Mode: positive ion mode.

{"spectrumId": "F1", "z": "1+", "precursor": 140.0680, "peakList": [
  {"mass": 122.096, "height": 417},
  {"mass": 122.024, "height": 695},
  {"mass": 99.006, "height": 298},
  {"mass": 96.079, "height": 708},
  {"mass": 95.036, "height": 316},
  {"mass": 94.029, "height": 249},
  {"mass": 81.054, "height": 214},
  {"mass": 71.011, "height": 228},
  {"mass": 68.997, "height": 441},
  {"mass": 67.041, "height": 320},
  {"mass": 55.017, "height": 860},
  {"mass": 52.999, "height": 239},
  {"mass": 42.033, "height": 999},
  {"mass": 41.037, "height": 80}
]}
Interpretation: Tentative composition C5H11NNaO2+. A better scan would help confirm this. Observed at 653 s.

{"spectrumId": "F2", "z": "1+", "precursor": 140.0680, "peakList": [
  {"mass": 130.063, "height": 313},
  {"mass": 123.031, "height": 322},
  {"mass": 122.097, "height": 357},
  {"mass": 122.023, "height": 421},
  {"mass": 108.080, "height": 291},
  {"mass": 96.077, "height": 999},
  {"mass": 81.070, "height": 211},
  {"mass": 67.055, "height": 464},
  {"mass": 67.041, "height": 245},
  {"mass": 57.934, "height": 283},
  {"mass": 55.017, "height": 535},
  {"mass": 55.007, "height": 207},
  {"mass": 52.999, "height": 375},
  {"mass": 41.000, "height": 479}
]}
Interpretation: Composition C5H11NNaO2+; not identified further. A better scan would help confirm this. Observed at 656 s.

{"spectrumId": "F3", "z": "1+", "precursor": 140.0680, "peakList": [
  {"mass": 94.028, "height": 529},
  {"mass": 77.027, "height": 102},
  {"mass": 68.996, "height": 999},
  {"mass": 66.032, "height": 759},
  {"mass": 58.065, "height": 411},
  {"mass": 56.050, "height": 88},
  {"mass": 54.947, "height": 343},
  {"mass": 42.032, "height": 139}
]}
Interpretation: Tentative composition C5H11NNaO2+. A better scan would help confirm this. Observed at 656 s.

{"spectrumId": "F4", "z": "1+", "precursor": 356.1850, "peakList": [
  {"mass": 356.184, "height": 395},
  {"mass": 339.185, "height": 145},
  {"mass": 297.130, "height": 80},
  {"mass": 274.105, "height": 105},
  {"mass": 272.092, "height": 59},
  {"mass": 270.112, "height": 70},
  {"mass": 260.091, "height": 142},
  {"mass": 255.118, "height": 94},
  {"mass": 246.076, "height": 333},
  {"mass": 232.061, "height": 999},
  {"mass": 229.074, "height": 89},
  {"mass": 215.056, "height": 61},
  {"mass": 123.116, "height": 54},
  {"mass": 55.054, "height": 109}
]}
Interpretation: Composition C21H26NO4+; not identified further. Observed at 657 s.

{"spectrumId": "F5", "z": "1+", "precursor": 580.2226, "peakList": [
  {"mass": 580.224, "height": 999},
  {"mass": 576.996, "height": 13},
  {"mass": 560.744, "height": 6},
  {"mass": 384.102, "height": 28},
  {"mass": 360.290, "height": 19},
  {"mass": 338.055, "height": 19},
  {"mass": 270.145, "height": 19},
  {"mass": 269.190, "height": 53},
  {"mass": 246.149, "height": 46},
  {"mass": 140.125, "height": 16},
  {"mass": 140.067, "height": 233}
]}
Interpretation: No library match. Tentative formulas, best first: C22H39NNaO15+, score 0.13. Observed at 657 s.

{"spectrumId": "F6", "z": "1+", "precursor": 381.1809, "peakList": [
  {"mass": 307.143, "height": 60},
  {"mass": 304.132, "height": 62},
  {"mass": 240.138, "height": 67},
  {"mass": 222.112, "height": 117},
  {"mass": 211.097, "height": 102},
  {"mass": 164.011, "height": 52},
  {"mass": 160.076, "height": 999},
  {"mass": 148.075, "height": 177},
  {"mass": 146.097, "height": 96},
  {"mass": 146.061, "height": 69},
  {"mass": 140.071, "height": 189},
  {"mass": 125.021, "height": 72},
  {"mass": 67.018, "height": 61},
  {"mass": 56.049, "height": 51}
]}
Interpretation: C22H25N2O4+; most likely C22H24N2O4 as [M+H]+. No structure assigned. Observed at 665 s.
Peaks:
56.049 C3H6N+
67.018 C4H3O+
146.061 C9H8NO+
148.075 C9H10NO+
160.076 C10H10NO+
211.097 C11H15O4+
222.112 C12H16NO3+
240.138 C16H18NO+
304.132 C20H18NO2+ loss of C2H7NO2
307.143 C19H19N2O2+ loss of C3H6O2

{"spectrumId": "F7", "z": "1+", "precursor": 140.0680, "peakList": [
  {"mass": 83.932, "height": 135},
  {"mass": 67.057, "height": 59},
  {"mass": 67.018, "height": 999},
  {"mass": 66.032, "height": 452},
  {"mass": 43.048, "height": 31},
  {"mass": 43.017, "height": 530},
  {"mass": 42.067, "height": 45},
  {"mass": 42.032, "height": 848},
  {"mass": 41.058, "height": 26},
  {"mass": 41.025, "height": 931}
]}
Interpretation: Tentative composition C5H11NNaO2+. A better scan would help confirm this. Observed at 667 s.
Peaks:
43.017 C2H3O+ loss of C3H8NNaO
66.032 C2H5NNa+ loss of C3H6O2
67.018 C4H3O+ loss of CH8NNaO
Structure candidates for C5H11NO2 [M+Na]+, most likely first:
VALINE, CC(C)C(N)C(=O)O 0.19
none of these 0.81

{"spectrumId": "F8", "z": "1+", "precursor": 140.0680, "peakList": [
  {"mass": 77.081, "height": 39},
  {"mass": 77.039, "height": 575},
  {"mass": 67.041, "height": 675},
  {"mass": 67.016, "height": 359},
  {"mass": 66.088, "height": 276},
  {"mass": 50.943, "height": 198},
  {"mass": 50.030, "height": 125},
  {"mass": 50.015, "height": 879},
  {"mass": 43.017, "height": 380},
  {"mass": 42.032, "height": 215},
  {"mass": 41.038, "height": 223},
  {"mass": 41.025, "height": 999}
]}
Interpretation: Tentative composition C5H11NNaO2+. A better scan would help confirm this. Observed at 668 s.
Peaks:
41.038 C3H5+ loss of C2H6NNaO2
50.015 C4H2+•
67.016 C2H4NaO+ loss of C3H7NO
Structure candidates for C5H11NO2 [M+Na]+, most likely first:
VALINE, CC(C)C(N)C(=O)O 0.19
none of these 0.81

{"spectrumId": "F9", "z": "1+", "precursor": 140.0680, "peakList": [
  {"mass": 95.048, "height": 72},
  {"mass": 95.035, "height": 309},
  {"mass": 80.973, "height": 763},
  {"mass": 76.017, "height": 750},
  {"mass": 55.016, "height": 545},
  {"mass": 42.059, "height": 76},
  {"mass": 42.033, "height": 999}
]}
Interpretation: Tentative composition C5H11NNaO2+. A better scan would help confirm this. Observed at 670 s.

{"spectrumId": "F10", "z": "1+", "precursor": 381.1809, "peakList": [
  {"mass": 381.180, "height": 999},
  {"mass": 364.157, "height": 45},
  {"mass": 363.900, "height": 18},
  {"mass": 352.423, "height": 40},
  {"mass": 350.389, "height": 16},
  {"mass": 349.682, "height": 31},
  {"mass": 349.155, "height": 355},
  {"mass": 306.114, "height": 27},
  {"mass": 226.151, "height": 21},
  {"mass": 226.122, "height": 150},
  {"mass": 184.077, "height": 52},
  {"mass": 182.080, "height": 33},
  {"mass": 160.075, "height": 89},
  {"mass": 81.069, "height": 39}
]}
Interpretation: C22H25N2O4+; most likely C22H24N2O4 as [M+H]+. No structure assigned. Observed at 674 s.

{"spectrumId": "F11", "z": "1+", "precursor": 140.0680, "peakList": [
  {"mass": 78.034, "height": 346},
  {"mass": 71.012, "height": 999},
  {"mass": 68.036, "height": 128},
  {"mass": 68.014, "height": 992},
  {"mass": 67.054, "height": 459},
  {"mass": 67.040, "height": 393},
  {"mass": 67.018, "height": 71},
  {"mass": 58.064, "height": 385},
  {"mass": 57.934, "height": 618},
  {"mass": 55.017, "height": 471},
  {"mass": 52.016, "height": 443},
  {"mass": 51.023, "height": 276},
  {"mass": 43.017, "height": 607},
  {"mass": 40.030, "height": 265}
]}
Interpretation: C5H11NNaO2+; most likely C5H11NO2 as [M+Na]+. No structure assigned. A better scan would help confirm this. Observed at 675 s.
Peaks:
43.017 C2H3O+ loss of C3H8NNaO
51.023 C4H3+ loss of CH8NNaO2
52.016 CH3NNa+ loss of C4H8O2
55.017 C3H3O+ loss of C2H8NNaO
58.064 C3H8N+ loss of C2H3NaO2
67.018 C4H3O+ loss of CH8NNaO
67.054 C5H7+ loss of H4NNaO2
71.012 C3H3O2+ loss of C2H8NNa
Structure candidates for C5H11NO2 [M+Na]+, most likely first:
VALINE, CC(C)C(N)C(=O)O 0.17
none of these 0.83

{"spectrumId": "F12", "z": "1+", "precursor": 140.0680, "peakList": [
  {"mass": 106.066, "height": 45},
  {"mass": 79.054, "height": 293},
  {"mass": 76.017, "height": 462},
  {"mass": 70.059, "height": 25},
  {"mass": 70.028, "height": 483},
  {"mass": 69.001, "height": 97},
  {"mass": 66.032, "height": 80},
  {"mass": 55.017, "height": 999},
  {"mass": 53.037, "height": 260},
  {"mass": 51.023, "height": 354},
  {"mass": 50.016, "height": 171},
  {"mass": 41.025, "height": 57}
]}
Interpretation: Tentative composition C5H11NNaO2+. A better scan would help confirm this. Observed at 676 s.
Peaks:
50.016 C4H2+•
51.023 C4H3+ loss of CH8NNaO2
55.017 C3H3O+ loss of C2H8NNaO
66.032 C2H5NNa+ loss of C3H6O2
70.028 C3H4NO+ loss of C2H7NaO
Structure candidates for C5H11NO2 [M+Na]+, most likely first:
VALINE, CC(C)C(N)C(=O)O 0.33
Isovaline, CCC(C)(N)C(=O)O 0.04
none of these 0.63

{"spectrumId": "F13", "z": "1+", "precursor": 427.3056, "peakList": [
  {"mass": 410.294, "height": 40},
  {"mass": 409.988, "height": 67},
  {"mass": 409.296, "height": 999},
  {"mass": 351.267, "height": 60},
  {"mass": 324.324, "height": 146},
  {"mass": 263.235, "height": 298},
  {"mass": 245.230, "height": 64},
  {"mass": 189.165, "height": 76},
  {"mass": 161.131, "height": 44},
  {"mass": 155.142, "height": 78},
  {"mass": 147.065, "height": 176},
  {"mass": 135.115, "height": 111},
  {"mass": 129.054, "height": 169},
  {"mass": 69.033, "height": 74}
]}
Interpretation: Composition C24H43O6+; not identified further. A better scan would help confirm this. Observed at 679 s.

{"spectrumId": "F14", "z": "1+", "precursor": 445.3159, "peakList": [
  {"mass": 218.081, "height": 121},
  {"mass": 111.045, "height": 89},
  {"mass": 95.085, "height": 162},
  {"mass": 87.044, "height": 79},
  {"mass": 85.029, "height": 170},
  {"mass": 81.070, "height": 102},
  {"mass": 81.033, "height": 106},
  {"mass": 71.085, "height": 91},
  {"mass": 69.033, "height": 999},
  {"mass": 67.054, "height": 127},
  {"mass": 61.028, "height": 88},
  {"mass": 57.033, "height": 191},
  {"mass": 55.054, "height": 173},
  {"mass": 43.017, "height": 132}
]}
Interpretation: Tentatively the lipid FA 18:2 ester of mannitol (C24H44O7, [M+H]+). Observed at 681 s.
Peaks:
43.017 C2H3O+
55.054 C4H7+
57.033 C3H5O+
61.028 C2H5O2+
67.054 C5H7+
69.033 C4H5O+
71.085 C5H11+
81.033 C5H5O+
81.070 C6H9+
85.029 C4H5O2+
87.044 C4H7O2+
95.085 C7H11+

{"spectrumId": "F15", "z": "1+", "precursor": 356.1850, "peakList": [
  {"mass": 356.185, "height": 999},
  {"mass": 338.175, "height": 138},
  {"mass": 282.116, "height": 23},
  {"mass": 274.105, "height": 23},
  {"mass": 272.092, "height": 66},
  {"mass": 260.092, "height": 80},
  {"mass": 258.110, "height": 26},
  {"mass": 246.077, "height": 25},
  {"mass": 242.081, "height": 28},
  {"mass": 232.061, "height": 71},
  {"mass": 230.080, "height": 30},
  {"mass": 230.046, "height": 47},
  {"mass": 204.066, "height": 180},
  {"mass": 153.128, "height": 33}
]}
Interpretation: Tentative composition C21H26NO4+. A better scan would help confirm this. Observed at 684 s.
Peaks:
153.128 C10H17O+
230.080 C13H12NO3+
242.081 C14H12NO3+
260.092 C14H14NO4+ loss of C7H12
272.092 C15H14NO4+ loss of C6H12
338.175 C21H24NO3+ loss of H2O
356.185 C21H26NO4+ (precursor)

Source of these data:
Organism: Aspergillus section Flavi
Acquired on: Agilent Quadrupole Time-of-Flight LC/MS
Extract: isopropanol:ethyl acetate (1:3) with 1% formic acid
Medium: Czapek yeast agar (CYA)
Time: 7 days
Material: agar culture plugs
Data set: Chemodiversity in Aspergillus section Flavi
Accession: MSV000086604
